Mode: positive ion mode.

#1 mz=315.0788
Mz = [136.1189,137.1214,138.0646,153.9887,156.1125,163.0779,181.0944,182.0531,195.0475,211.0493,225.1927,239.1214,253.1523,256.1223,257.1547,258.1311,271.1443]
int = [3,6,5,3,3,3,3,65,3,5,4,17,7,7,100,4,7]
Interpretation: Best ion formula, uncertain: C10H16N2NaO8+. This scan alone may not settle the call. Much of the strong signal is not assigned to this ion. Observed at 129 s.

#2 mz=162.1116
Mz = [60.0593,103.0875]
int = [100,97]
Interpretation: Best ion formula, uncertain: C7H16NO3+. This scan alone may not settle the call. Much of the strong signal is not assigned to this ion. Observed at 130 s.

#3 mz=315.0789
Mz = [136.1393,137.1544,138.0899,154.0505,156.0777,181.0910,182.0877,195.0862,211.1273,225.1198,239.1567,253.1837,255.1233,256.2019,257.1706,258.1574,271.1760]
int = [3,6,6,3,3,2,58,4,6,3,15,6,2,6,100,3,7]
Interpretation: Best ion formula, uncertain: C10H16N2NaO8+. This scan alone may not settle the call. Much of the strong signal is not assigned to this ion. Observed at 131 s.

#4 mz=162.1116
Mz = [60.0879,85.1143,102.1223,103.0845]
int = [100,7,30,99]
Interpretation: Best ion formula, uncertain: C7H16NO3+. This scan alone may not settle the call. Much of the strong signal is not assigned to this ion. Observed at 131 s.

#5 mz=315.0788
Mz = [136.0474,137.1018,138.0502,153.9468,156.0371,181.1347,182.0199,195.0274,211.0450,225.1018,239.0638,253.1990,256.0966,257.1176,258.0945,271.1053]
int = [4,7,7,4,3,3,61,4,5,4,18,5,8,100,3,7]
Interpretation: Best ion formula, uncertain: C10H16N2NaO8+. This scan alone may not settle the call. Much of the strong signal is not assigned to this ion. Observed at 132 s.

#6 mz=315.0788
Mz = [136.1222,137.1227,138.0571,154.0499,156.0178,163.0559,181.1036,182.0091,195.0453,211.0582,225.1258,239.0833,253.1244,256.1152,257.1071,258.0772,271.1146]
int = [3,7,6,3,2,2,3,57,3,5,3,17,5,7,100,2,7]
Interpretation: Best ion formula, uncertain: C10H16N2NaO8+. This scan alone may not settle the call. Much of the strong signal is not assigned to this ion. Observed at 133 s.

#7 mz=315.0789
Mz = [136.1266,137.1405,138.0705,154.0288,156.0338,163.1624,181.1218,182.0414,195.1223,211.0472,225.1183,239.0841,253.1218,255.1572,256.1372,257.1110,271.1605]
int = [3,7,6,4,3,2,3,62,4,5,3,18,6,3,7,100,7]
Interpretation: Best ion formula, uncertain: C10H16N2NaO8+. This scan alone may not settle the call. Much of the strong signal is not assigned to this ion. Observed at 133 s.

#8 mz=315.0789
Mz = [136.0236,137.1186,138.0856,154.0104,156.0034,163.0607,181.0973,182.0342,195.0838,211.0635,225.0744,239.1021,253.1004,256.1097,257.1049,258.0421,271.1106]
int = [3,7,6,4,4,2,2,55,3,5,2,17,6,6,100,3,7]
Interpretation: Best ion formula, uncertain: C10H16N2NaO8+. This scan alone may not settle the call. Much of the strong signal is not assigned to this ion. Observed at 134 s.

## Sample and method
Species: Homo sapiens
Mass spectrometer: LTQ Orbitrap Velos (Thermo Scientific)
Material: maternal plasma
Dataset: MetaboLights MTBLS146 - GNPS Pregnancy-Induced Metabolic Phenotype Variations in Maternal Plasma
Tags: Homo sapiens
